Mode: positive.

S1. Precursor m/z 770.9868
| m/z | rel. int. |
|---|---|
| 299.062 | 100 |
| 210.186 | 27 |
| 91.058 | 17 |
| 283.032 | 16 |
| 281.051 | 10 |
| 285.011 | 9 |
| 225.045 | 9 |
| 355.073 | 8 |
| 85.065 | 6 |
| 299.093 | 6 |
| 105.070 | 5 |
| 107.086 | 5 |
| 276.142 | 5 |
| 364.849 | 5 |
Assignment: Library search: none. No confident formula. Fragments with one fitting formula: 107.086 C8H11+, 105.070 C8H9+, 85.065 C5H9O+. Retention time: 11.7 min.

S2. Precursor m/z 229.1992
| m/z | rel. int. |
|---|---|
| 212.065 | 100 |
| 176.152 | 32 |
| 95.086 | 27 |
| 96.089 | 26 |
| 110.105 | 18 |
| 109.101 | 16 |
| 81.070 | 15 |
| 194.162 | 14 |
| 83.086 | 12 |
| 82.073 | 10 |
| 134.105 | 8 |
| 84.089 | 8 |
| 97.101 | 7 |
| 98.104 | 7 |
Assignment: Composition C13H26NO2+; not identified further. The selected precursor is its M+1 isotope peak. Retention time: 8.4 min.

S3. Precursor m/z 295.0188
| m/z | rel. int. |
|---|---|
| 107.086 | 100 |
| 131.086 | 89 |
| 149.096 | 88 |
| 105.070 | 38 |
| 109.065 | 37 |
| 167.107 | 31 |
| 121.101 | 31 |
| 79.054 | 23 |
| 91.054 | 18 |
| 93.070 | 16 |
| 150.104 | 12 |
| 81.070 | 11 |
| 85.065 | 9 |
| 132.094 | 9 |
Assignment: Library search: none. No confident formula. Fragments with one fitting formula: 93.070 C7H9+, 91.054 C7H7+, 85.065 C5H9O+, 81.070 C6H9+, 79.054 C6H7+. Commonly read as 91.054 (benzyl or tropylium), though other structures fit. Retention time: 11.5 min.

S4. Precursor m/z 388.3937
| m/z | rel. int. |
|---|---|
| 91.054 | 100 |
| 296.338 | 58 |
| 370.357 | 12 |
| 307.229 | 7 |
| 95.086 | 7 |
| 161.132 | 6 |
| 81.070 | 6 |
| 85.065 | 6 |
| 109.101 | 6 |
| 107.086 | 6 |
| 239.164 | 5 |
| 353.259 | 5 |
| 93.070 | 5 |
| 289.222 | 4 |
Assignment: Likely N-Benzyldimethylstearyl ammonium, CCCCCCCCCCCCCCCCCC[N+](C)(C)Cc1ccccc1 or a close isomer (C27H50N, [M]+). Class: Benzene and substituted derivatives. Confidence 0.87. Retention time: 10.6 min.
Fragment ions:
81.070 = C6H9+
91.054 = C7H7+
93.070 = C7H9+
95.086 = C7H11+
107.086 = C8H11+
109.101 = C8H13+
161.132 = C12H17+
Structure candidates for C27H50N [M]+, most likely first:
0.87 N-Benzyldimethylstearyl ammonium, CCCCCCCCCCCCCCCCCC[N+](C)(C)Cc1ccccc1
0.13 none of these

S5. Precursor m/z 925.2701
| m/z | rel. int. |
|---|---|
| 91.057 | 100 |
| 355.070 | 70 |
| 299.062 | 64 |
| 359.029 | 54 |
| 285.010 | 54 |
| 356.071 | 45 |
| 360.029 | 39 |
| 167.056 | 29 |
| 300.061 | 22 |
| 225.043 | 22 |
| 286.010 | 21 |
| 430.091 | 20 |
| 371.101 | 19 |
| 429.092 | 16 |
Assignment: Reads as siloxane background ion. Confidence 0.95. Retention time: 12.1 min.

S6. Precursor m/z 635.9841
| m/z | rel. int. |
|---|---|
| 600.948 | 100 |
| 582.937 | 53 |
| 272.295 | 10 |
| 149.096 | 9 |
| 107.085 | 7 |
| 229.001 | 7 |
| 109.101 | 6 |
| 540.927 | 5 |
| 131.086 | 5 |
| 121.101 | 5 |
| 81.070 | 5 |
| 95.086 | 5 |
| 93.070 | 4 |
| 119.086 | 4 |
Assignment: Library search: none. Candidate ion formulas, none certain: C13H20NO24P2+, score 0.09. Precursor loses H2O + NH3 to 600.948. Fragments with one fitting formula: 149.096 C10H13O+, 131.086 C10H11+, 109.101 C8H13+, 107.085 C8H11+. Retention time: 9.7 min.

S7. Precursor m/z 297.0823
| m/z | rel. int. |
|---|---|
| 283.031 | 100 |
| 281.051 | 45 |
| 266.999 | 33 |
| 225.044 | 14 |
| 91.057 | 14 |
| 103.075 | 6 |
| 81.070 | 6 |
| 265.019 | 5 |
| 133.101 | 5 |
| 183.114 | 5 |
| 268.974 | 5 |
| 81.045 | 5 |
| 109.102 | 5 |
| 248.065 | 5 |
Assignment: Reads as iron adduct ion (FeC10H25O4S+). Confidence 0.68. Retention time: 13.0 min.

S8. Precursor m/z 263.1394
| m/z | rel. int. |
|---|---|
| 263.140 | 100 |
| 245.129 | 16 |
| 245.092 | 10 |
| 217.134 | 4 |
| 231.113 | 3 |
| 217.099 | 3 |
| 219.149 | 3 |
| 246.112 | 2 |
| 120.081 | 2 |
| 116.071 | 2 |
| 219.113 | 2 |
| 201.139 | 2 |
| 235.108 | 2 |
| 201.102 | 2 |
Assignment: Tentative composition C14H19N2O3+. Confidence 0.90. Retention time: 0.7 min.
Fragment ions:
116.071 = C5H10NO2+ (C9H9NO lost)
120.081 = C8H10N+ (C6H9NO3 lost)
201.102 = C12H13N2O+ (C2H6O2 lost)
201.139 = C13H17N2+ (CH2O3 lost)
217.134 = C13H17N2O+ (CH2O2 lost)
219.113 = C12H15N2O2+ (C2H4O lost)
219.149 = C13H19N2O+ (CO2 lost)
231.113 = C13H15N2O2+ (CH4O lost)
235.108 = C12H15N2O3+ (C2H4 lost)
245.129 = C14H17N2O2+ (H2O lost)
246.112 = C14H16NO3+ (NH3 lost)
263.140 = C14H19N2O3+ (precursor)

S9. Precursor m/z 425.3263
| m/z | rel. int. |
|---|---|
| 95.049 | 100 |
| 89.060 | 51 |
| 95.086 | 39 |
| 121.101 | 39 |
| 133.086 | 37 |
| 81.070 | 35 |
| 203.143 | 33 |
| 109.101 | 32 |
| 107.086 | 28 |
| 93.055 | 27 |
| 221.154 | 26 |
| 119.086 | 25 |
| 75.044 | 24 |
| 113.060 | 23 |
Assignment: Tentative composition C25H45O5+. Confidence 0.88. Retention time: 11.2 min.
Fragment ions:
75.044 = C3H7O2+
81.070 = C6H9+
93.055 = C3H9O3+
95.049 = C6H7O+
95.086 = C7H11+
107.086 = C8H11+
109.101 = C8H13+
113.060 = C6H9O2+
119.086 = C9H11+
121.101 = C9H13+
203.143 = C14H19O+
221.154 = C14H21O2+

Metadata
Source given for the study: environmental samples
MS platform: Q Exactive
Study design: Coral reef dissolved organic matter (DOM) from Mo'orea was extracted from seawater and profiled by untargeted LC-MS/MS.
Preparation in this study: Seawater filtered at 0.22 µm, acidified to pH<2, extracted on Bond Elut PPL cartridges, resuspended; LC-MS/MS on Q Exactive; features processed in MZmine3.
Material: seawater DOM (PPL extract)
Method: Q Exactive LC-MS/MS, PPL extract
Setting: coral reef, Mo'orea
Project: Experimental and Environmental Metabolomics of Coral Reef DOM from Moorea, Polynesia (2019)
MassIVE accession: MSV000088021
